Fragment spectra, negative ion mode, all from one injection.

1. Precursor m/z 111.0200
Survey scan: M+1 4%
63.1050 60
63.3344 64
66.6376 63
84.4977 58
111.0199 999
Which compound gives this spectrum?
Ion formula probably C4H3N2O2-. A better scan would help confirm this. Retention time: 2.3 min. CE 57.

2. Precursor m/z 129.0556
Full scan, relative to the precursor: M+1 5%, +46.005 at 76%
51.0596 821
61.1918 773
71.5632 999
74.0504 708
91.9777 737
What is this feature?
The ion is C6H9O3-. Some main peaks are unassigned, so the spectrum may be mixed. Retention time: 2.3 min. CE 57.

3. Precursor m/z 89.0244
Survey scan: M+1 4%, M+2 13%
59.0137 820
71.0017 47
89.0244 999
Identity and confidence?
Ion C3H5O3-, likely [M-H]- of C3H6O3; structure open. A better scan would help confirm this. Retention time: 2.3 min. CE 57.
Structure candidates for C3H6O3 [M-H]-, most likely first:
  cyclopropane-1,1,2-triol, OC1CC1(O)O, p=0.20
  3-(hydroxymethyl)oxiran-2-ol, OCC1OC1O, p=0.11
  2-(hydroxymethyl)oxiran-2-ol, OCC1(O)CO1, p=0.10
  Dihydroxyacetone, O=C(CO)CO, p=0.09
  Methoxyacetic acid, COCC(=O)O, p=0.08
  other, p=0.42
Fragment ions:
  89.0244 C3H5O3- precursor
  59.0137 C2H3O2- (loss of CH2O)

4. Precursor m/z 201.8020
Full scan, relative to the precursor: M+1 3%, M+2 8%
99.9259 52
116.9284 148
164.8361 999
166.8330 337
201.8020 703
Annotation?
Reads as inorganic or metal-containing ion. Retention time: 2.4 min. CE 57.

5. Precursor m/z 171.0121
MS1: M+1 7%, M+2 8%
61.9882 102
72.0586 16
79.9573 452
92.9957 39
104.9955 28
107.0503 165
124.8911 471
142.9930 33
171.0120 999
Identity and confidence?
The ion is C7H7O3S-. Retention time: 2.3 min. CE 57.
Fragment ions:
  171.0120 C7H7O3S- precursor
  107.0503 C7H7O- (loss of O2S)

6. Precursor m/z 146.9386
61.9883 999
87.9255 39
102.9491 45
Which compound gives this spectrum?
Reads as inorganic or metal-containing ion. A better scan would help confirm this. The spectrum may be mixed. Retention time: 2.3 min. CE 57.

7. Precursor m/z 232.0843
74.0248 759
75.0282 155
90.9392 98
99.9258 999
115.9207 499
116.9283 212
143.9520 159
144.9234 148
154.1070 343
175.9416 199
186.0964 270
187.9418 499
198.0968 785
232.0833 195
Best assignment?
The ion is C9H15N2O3S-. What was isolated is the M+1 isotope of that ion. The spectrum may be mixed. Retention time: 2.4 min. CE 57.

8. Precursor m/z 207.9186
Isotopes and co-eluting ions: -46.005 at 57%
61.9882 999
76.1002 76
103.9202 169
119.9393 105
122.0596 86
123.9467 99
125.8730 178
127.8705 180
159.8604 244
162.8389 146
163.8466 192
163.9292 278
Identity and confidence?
Reads as inorganic or metal-containing ion. Retention time: 2.3 min. CE 57.

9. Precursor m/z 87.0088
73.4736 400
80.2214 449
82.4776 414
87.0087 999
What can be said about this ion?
The ion is C3H3O3-. A better scan would help confirm this. Retention time: 2.3 min. CE 57.

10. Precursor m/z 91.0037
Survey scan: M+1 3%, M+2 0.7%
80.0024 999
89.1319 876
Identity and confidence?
Ion formula probably C2H3O4-. A better scan would help confirm this. Some main peaks are unassigned, so the spectrum may be mixed. Retention time: 2.3 min. CE 57.

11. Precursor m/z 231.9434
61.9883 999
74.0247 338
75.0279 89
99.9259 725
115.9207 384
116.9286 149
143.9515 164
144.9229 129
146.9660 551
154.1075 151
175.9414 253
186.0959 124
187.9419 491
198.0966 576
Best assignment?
Reads as inorganic or metal-containing ion. The spectrum may be mixed. Retention time: 2.3 min. CE 57.

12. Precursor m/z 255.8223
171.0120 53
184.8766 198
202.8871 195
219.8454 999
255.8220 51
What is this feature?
Reads as inorganic or metal-containing ion. Retention time: 2.4 min. CE 57.

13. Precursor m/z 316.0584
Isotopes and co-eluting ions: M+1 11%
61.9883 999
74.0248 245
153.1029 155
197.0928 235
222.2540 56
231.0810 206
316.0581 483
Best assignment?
Ion formula probably C9H15N3NaO6S-. Another ion of the same compound would help confirm this. Retention time: 2.4 min. CE 57.
Fragment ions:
  316.0581 C9H15N3NaO6S- precursor
  153.1029 C8H13N2O-
  74.0248 C2H4NO2-

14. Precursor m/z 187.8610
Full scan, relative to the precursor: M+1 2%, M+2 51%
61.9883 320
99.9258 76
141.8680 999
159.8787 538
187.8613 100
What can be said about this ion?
Reads as inorganic or metal-containing ion. Retention time: 2.4 min. CE 57.

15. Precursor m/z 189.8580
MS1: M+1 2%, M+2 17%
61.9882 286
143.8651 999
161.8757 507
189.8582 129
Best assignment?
Reads as inorganic or metal-containing ion. A better scan would help confirm this. Retention time: 2.3 min. CE 57.

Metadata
Species: Homo sapiens
MS platform: Thermo Q Exactive HF hybrid Orbitrap
Sample: material: A549 cells; treatment: mock infection (DMEM only); time: 4 days; strain: A549; genotype: Human
Title: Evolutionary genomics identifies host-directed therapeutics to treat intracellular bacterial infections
